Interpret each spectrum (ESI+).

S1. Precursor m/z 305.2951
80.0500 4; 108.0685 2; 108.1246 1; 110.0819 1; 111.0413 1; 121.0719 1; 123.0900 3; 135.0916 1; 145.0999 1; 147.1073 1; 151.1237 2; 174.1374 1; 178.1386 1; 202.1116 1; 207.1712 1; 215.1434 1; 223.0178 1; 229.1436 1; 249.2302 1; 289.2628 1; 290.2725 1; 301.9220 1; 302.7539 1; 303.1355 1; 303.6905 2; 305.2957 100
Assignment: Best ion formula, uncertain: C20H37N2+. Eluted at 7.9 min.

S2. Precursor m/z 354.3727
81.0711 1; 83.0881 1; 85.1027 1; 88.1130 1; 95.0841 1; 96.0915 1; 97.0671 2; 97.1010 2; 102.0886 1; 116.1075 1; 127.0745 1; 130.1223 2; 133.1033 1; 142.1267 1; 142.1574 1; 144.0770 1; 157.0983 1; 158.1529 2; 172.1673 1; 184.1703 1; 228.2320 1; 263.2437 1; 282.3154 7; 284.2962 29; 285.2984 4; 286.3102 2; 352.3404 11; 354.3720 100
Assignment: C23H48NO+; most likely C23H47NO as [M+H]+. No structure assigned. Eluted at 7.8 min.

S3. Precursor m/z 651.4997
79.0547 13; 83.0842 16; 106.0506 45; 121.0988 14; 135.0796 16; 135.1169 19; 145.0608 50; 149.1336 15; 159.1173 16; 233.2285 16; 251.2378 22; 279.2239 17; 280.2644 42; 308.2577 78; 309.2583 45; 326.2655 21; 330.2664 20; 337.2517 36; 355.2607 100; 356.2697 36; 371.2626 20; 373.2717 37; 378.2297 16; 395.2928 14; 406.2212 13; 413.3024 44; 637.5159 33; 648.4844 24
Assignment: By mass alone: 159.1173 C12H15+, 145.0608 C5H9N2O3+, 135.1169 C10H15+, 79.0547 C6H7+. No confident formula. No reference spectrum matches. Eluted at 7.9 min.

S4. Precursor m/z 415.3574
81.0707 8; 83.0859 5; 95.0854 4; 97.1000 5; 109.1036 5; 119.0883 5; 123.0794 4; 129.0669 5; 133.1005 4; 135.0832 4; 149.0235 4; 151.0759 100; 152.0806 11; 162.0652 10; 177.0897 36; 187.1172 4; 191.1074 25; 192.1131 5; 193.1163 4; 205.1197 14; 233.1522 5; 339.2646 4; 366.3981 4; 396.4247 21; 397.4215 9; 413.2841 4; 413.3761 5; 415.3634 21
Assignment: Best ion formula, uncertain: C28H47O2+. Likely class: Prenol lipids. (p = 0.75). Eluted at 7.9 min.
Annotated peaks: 191.1074 C12H15O2+; 151.0759 C9H11O2+; 95.0854 C7H11+; 83.0859 C6H11+; 81.0707 C6H9+
Chance of each structure for C28H46O2 [M+H]+: 0.10 CC(=CCCC1(C)CCc2cc(O)c(C)c(C)c2O1)CCCC(C)CCCC(C)C; 0.08 CC(=CCCC(C)CCCC1(C)CCc2cc(O)c(C)c(C)c2O1)CCCC(C)C; 0.08 CC(C)=CCCC(C)CCCC(C)CCCC1(C)CCc2cc(O)c(C)c(C)c2O1; 0.07 dehydro-gamma-tocopherol, Cc1c(O)cc2c(c1C)OC(C)(CCCC(C)CCCC(C)CCCC(C)C)C=C2; 0.06 CC(=CCCC(C)CCCC1(C)CCc2c(C)c(O)cc(C)c2O1)CCCC(C)C; 0.61 none of these

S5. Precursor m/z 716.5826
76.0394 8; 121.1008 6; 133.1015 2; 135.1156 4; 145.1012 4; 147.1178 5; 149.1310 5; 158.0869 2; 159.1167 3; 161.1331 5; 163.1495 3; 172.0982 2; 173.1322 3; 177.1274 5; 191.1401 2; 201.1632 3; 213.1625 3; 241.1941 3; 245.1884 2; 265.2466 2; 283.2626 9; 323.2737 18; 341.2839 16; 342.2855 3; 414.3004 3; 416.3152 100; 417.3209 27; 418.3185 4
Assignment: C44H78NO6+; most likely C44H77NO6 as [M+H]+. No structure assigned. Likely class: Steroids and steroid derivatives. (p = 0.88). Eluted at 7.7 min.
Annotated peaks: 416.3152 C26H42NO3+; 341.2839 C24H37O+; 323.2737 C24H35+; 283.2626 C18H35O2+; 177.1274 C12H17O+; 161.1331 C12H17+; 145.1012 C11H13+; 121.1008 C9H13+; 76.0394 C2H6NO2+
Chance of each structure for C44H77NO6 [M+H]+: 0.17 CCCCCCC(O)CCCCCCCCCCC(=O)OC1CCC2(C)C(CCC3C2CCC2(C)C(C(C)CCC(=O)NCC(=O)O)CCC32)C1 (in silico); 0.83 none of these

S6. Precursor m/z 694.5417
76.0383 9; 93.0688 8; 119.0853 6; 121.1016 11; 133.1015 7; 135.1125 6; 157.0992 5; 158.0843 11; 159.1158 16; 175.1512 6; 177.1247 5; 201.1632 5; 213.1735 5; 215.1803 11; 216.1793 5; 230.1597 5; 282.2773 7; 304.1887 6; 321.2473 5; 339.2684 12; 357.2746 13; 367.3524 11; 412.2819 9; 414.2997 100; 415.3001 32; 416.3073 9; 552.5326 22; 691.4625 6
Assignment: By mass alone: 135.1125 C5H15N2O2+, 133.1015 C10H13+, 121.1016 C9H13+, 119.0853 C9H11+. No confident formula. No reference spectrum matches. Eluted at 7.7 min.

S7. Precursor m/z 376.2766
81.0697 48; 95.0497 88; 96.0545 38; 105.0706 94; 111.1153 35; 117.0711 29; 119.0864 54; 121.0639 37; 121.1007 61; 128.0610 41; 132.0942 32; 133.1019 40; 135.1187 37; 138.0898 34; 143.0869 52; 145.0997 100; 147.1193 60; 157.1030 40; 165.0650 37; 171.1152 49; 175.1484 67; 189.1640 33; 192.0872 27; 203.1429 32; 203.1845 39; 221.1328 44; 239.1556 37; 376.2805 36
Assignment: By mass alone: 121.1007 C9H13+, 81.0697 C6H9+. No confident formula. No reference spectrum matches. Eluted at 7.8 min.

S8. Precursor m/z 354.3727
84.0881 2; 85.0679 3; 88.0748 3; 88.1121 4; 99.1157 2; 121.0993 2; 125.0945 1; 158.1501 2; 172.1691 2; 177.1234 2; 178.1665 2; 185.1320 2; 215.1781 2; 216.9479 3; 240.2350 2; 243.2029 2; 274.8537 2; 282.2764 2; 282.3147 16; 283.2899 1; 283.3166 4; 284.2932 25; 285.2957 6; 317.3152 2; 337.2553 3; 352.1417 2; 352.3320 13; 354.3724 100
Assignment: C23H48NO+; most likely C23H47NO as [M+H]+. No structure assigned. Eluted at 7.8 min.

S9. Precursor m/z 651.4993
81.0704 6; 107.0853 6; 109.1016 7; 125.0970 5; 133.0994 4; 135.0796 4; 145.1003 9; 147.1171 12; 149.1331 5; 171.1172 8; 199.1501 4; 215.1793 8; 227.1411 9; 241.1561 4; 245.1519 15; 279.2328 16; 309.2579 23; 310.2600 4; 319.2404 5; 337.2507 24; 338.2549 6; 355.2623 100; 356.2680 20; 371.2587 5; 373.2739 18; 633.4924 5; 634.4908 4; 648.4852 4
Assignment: By mass alone: 171.1172 C13H15+, 147.1171 C11H15+, 109.1016 C8H13+, 107.0853 C8H11+, 81.0704 C6H9+. No confident formula. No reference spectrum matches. Eluted at 7.9 min.

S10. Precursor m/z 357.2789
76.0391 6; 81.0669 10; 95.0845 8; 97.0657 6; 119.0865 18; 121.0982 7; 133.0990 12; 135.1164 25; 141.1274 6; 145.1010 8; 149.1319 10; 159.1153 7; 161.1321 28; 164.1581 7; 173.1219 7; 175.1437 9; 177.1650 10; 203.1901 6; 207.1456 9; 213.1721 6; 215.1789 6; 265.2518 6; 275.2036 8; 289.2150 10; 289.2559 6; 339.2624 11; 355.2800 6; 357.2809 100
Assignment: By mass alone: 161.1321 C12H17+, 149.1319 C11H17+, 145.1010 C11H13+, 141.1274 C9H17O+, 135.1164 C10H15+, 76.0391 C2H6NO2+. No confident formula. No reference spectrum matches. Eluted at 7.7 min.

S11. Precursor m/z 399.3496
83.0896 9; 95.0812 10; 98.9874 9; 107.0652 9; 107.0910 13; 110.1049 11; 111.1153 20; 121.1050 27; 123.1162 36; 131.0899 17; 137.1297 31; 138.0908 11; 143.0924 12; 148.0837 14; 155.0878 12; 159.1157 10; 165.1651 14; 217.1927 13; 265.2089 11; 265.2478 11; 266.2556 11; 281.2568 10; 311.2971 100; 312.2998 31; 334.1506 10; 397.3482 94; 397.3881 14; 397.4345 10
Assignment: By mass alone: 143.0924 C5H11N4O+, 123.1162 C9H15+. No confident formula. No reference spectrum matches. Eluted at 7.8 min.

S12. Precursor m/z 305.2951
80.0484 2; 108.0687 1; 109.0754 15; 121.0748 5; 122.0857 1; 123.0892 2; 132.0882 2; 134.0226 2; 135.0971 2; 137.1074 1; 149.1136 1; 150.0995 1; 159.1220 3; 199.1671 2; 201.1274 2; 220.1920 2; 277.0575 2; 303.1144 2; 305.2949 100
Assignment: Best ion formula, uncertain: C20H37N2+. Eluted at 7.9 min.

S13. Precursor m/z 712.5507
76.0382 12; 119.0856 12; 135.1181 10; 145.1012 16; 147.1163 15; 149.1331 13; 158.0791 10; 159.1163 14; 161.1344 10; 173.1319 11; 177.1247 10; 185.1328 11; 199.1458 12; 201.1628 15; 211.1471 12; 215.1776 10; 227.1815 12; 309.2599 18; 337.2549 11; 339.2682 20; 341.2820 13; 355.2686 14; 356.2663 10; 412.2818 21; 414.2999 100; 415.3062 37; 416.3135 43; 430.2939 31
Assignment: Best ion formula, uncertain: C44H74NO6+. (p = 0.69). Eluted at 7.7 min.
Annotated peaks: 430.2939 C26H40NO4+; 415.3062 C23H43O6+; 414.2999 C26H40NO3+; 412.2818 C23H40O6+•; 339.2682 C24H35O+; 211.1471 C16H19+; 201.1628 C15H21+; 185.1328 C14H17+; 173.1319 C13H17+; 159.1163 C12H15+; 149.1331 C11H17+; 147.1163 C11H15+; 145.1012 C11H13+; 119.0856 C9H11+

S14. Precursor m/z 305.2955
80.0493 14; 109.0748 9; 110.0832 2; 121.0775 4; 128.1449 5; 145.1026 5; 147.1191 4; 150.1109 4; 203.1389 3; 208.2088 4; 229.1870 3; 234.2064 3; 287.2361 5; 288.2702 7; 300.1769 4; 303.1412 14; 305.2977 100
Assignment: Mass differences fit NH3 to 288.2702. By mass alone: 80.0493 C5H6N+. No confident formula. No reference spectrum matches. Eluted at 7.9 min.

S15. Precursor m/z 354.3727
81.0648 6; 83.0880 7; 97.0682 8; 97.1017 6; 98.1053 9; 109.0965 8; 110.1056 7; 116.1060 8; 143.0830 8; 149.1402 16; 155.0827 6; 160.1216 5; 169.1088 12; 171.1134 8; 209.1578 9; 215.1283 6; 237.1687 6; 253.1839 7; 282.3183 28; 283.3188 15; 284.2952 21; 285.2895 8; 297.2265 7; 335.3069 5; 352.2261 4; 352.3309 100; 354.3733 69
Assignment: Ion formula C23H48NO+; adduct and structure open. A better scan would help confirm this. Eluted at 7.8 min.

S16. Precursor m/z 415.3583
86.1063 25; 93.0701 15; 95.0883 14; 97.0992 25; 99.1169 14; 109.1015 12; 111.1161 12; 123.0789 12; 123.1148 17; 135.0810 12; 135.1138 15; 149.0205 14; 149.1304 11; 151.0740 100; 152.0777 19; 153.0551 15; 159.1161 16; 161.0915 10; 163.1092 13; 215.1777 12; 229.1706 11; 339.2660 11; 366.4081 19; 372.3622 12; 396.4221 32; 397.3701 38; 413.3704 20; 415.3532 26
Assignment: Best ion formula, uncertain: C28H47O2+. A better scan would help confirm this. Eluted at 7.9 min.

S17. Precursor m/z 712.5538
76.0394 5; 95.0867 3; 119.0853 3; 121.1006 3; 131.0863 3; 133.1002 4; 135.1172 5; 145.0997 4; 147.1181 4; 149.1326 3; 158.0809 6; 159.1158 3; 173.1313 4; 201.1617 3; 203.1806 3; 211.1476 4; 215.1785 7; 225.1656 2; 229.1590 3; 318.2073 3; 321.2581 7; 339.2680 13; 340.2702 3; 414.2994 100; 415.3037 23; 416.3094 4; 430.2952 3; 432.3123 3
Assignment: Tentatively CCCCCC=CCC=CCCCCCCCC(=O)OC1CCC2(C)C(CCC3C2CC(O)C2(C)C(C(C)CCC(=O)NCC(=O)O)CCC32)C1 or a related isomer (C44H73NO6, [M+H]+). Likely class: Steroids and steroid derivatives. (p = 0.56). Eluted at 7.9 min.
Annotated peaks: 414.2994 C26H40NO3+; 339.2680 C24H35O+; 321.2581 C24H33+; 215.1785 C16H23+; 158.0809 C7H12NO3+; 135.1172 C10H15+; 133.1002 C10H13+; 76.0394 C2H6NO2+
Chance of each structure for C44H73NO6 [M+H]+: 0.56 CCCCCC=CCC=CCCCCCCCC(=O)OC1CCC2(C)C(CCC3C2CC(O)C2(C)C(C(C)CCC(=O)NCC(=O)O)CCC32)C1; 0.44 none of these

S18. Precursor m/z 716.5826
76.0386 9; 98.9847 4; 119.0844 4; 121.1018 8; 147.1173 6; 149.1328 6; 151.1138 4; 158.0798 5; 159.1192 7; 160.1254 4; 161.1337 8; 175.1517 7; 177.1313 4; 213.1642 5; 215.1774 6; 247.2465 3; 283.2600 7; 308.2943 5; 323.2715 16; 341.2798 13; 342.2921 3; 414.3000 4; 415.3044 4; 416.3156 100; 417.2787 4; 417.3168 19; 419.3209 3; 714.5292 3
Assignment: C44H78NO6+; most likely C44H77NO6 as [M+H]+. No structure assigned. Likely class: Steroids and steroid derivatives. (p = 0.85). Eluted at 7.7 min.
Annotated peaks: 416.3156 C26H42NO3+; 415.3044 C23H43O6+; 414.3000 C26H40NO3+; 308.2943 C20H38NO+; 213.1642 C16H21+; 149.1328 C11H17+; 147.1173 C11H15+; 121.1018 C9H13+; 76.0386 C2H6NO2+
Chance of each structure for C44H77NO6 [M+H]+: 0.17 CCCCCCC(O)CCCCCCCCCCC(=O)OC1CCC2(C)C(CCC3C2CCC2(C)C(C(C)CCC(=O)NCC(=O)O)CCC32)C1 (in silico); 0.83 none of these

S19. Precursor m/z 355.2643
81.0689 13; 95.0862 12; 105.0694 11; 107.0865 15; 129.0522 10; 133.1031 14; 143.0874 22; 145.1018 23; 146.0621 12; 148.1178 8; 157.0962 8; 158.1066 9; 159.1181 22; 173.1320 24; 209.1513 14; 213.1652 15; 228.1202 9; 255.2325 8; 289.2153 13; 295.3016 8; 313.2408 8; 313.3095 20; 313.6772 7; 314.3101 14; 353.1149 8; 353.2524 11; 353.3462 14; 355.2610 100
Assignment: Best ion formula, uncertain: C24H35O2+. Possibly formed in the source. Eluted at 7.9 min.

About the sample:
Organism: Homo sapiens
Instrument: maXis
Study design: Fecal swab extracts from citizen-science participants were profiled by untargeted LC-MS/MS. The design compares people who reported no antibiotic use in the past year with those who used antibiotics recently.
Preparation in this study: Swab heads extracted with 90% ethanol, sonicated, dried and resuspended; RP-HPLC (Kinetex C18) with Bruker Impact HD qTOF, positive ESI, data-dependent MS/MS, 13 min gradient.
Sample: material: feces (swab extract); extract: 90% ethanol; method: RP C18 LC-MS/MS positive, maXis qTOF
Project: AMG 500 antibiotics 09222016
